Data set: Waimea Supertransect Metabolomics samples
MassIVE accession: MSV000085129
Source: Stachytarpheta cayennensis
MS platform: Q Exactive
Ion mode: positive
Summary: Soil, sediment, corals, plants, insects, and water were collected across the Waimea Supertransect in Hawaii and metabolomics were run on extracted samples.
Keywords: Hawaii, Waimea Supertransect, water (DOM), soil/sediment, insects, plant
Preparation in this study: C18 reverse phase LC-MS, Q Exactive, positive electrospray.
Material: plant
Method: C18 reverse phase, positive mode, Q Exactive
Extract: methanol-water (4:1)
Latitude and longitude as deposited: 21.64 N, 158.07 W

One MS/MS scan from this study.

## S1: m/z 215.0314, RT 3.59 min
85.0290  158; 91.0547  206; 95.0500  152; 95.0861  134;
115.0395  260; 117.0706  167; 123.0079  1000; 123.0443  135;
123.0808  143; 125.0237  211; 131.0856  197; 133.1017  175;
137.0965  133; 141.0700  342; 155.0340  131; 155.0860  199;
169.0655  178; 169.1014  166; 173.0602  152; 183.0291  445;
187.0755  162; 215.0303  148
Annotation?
Ion formula probably C10H8NaO4+.
